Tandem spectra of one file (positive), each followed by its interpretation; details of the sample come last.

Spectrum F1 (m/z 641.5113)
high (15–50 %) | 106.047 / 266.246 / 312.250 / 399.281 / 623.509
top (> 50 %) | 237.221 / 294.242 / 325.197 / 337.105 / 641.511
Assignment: Best ion formula, uncertain: C36H69N2O7+. Eluted at 553 s.

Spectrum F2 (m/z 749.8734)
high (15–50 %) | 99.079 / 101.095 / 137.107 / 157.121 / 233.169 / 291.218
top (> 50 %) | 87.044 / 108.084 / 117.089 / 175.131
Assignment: Fragments with one fitting formula: 137.107 C8H13N2+, 87.044 C4H7O2+. No formula scored well. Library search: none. Eluted at 555 s.

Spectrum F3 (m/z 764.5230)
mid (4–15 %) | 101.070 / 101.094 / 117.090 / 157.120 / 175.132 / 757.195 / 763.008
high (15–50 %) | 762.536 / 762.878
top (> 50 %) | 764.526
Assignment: Best ion formula, uncertain: C43H75NO8P+. A better scan would help confirm this. Eluted at 555 s.

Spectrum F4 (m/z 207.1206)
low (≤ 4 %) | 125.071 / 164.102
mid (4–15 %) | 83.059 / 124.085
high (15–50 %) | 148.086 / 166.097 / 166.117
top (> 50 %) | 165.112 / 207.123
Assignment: Fragments with one fitting formula: 83.059 C4H7N2+. No formula scored well. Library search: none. Eluted at 555 s.

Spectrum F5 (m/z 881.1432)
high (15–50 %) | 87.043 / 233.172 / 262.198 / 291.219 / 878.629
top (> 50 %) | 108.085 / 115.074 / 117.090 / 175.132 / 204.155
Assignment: No formula scored well. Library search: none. Eluted at 559 s.

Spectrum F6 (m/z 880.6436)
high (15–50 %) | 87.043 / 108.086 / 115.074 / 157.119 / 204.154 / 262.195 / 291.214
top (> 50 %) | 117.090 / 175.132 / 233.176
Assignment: Fragments with one fitting formula: 87.043 C4H7O2+. No formula scored well. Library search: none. Eluted at 560 s.

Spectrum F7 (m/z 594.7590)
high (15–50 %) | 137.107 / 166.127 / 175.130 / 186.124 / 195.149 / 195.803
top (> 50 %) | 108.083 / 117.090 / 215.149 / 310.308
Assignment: Fragments with one fitting formula: 137.107 C8H13N2+. No formula scored well. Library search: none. Eluted at 562 s.

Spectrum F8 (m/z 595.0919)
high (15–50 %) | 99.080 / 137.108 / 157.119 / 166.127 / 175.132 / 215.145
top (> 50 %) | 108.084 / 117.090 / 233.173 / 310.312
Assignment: Fragments with one fitting formula: 137.108 C8H13N2+. No formula scored well. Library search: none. Eluted at 563 s.

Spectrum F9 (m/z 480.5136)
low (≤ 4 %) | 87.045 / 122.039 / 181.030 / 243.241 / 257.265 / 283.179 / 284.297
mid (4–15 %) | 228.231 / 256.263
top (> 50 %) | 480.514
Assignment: Composition C32H66NO+; not identified further. Eluted at 565 s.

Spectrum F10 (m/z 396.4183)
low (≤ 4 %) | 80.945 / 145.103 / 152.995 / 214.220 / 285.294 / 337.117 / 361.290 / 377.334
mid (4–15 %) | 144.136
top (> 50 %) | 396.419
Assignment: Best ion formula, uncertain: C26H54NO+. A better scan would help confirm this. Eluted at 566 s.

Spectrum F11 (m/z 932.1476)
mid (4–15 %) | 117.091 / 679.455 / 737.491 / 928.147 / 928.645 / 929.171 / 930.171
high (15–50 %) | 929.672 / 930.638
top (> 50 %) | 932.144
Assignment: Fragments with one fitting formula: 117.091 C6H13O2+. No formula scored well. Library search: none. Eluted at 569 s.

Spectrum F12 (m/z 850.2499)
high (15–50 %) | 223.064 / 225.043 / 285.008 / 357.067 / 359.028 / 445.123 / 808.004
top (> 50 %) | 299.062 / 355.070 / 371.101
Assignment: Reads as siloxane background ion. Confidence 0.95. Eluted at 569 s.

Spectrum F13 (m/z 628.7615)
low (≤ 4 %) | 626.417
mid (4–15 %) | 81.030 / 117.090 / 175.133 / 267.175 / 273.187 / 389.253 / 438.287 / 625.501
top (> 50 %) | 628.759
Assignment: Reads as inorganic or metal-containing ion. A better scan would help confirm this. Confidence 0.78. Eluted at 570 s.

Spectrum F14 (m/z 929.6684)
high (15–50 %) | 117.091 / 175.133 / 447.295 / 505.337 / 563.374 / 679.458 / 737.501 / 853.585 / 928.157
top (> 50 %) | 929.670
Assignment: No formula scored well. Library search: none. Eluted at 571 s.

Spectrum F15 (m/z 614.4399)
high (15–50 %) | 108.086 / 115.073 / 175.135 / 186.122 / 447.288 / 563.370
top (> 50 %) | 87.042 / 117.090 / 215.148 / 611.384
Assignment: No formula scored well. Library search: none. Eluted at 573 s.

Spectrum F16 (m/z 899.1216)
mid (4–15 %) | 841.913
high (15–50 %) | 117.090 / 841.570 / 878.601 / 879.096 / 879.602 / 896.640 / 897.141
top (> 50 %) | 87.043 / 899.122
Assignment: Fragments with one fitting formula: 87.043 C4H7O2+. No formula scored well. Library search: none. Eluted at 573 s.

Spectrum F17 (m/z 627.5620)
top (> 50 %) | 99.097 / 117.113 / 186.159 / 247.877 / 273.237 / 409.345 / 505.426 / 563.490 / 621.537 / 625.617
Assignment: Fragments with one fitting formula: 117.113 C4H13N4+. No formula scored well. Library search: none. Eluted at 574 s.

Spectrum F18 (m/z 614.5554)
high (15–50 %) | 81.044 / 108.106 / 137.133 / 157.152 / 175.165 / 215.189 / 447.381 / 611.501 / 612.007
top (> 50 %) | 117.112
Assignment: Fragments with one fitting formula: 137.133 C10H17+, 81.044 C4H5N2+. No formula scored well. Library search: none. Eluted at 574 s.

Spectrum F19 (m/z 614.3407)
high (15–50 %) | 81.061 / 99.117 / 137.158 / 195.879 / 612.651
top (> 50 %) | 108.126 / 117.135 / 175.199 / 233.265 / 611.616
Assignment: Fragments with one fitting formula: 99.117 C7H15+. No formula scored well. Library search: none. Eluted at 575 s.

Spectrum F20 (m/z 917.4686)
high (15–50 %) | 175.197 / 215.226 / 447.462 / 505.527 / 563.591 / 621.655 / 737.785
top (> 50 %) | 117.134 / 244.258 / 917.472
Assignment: No formula scored well. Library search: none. Eluted at 575 s.

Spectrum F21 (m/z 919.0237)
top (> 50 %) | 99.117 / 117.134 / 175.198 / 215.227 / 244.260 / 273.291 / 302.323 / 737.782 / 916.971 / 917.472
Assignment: Fragments with one fitting formula: 99.117 C7H15+. No formula scored well. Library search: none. Eluted at 576 s.

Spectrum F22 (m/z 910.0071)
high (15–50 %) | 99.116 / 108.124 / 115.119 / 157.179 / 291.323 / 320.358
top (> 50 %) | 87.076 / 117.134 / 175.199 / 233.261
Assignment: Fragments with one fitting formula: 99.116 C7H15+. No formula scored well. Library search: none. Eluted at 576 s.

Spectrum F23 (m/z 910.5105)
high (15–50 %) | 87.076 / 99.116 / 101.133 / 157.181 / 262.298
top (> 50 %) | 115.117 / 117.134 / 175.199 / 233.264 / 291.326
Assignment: Fragments with one fitting formula: 101.133 C7H17+, 99.116 C7H15+. No formula scored well. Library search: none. Eluted at 577 s.

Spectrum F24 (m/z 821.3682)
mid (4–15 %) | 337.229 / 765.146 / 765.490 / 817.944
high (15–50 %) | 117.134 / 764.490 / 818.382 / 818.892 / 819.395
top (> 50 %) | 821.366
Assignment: No formula scored well. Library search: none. Eluted at 577 s.

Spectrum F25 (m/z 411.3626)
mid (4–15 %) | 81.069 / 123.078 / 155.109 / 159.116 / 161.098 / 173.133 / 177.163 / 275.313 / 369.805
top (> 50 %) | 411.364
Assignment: Composition C29H47O+; not identified further. A better scan would help confirm this. Eluted at 579 s.

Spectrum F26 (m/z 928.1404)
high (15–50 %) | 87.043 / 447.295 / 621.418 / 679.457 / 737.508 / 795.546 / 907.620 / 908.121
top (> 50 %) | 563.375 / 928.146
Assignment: Fragments with one fitting formula: 87.043 C4H7O2+. No formula scored well. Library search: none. Eluted at 580 s.

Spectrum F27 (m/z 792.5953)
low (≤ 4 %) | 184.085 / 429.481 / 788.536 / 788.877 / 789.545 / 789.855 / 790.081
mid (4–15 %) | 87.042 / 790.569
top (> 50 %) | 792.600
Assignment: Composition C44H83NNaO9+; not identified further. Another ion of the same compound would help confirm this. Eluted at 580 s.

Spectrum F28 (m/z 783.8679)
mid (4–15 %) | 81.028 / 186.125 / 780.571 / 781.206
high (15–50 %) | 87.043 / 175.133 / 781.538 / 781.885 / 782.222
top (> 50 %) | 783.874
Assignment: Fragments with one fitting formula: 87.043 C4H7O2+. No formula scored well. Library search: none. Eluted at 580 s.

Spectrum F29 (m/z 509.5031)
mid (4–15 %) | 226.217 [C14H28NO+] / 299.304 [C18H39N2O+] / 310.307
high (15–50 %) | 255.248 / 271.275 [C16H35N2O+] / 281.296 [C18H37N2+]
top (> 50 %) | 142.938 / 254.246 [C16H32NO+] / 282.279 [C18H36NO+] / 509.503 [C32H65N2O2+ (precursor)]
Assignment: [M+H]+ of C32H64N2O2; a weak lead is N-[2-(tetradecanoylamino)ethyl]hexadecanamide, CCCCCCCCCCCCCCCC(=O)NCCNC(=O)CCCCCCCCCCCCC or something close to it. Confidence 0.62. Eluted at 582 s.
Ranked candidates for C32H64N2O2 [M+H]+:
  N-[2-(tetradecanoylamino)ethyl]hexadecanamide, CCCCCCCCCCCCCCCC(=O)NCCNC(=O)CCCCCCCCCCCCC, p=0.62
  none of these, p=0.38

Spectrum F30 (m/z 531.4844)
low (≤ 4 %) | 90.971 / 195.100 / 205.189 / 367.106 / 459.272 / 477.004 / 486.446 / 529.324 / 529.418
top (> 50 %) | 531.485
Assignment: Best ion formula, uncertain: C32H64N2NaO2+. Another ion of the same compound would help confirm this. Eluted at 582 s.

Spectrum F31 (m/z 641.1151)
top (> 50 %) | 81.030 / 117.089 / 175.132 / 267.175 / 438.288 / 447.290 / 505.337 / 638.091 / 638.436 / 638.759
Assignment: Best ion formula, uncertain: C30H25O16+. A better scan would help confirm this. Some main peaks are unassigned, so the spectrum may be mixed. Eluted at 586 s.

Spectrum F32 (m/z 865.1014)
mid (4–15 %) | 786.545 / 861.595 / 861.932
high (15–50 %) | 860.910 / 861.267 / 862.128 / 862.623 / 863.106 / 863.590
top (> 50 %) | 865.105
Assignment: No formula scored well. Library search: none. Eluted at 592 s.

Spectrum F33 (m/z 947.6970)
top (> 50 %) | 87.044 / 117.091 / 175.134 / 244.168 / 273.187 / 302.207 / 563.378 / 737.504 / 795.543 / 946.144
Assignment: Fragments with one fitting formula: 117.091 C6H13O2+, 87.044 C4H7O2+. No formula scored well. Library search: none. Eluted at 592 s.

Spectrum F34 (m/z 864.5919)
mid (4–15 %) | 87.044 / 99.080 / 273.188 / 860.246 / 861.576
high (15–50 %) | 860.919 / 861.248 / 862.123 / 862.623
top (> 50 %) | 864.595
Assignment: Fragments with one fitting formula: 87.044 C4H7O2+. No formula scored well. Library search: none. Eluted at 593 s.

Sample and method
Organism: Homo sapiens
Acquired on: maXis
Preparation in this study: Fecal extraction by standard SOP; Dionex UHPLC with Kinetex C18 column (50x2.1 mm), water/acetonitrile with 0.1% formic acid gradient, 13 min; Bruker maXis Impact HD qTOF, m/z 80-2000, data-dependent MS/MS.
Material: feces
Project: Danone fermentation study
Tags: fecal, fermentation, fermented foods
MassIVE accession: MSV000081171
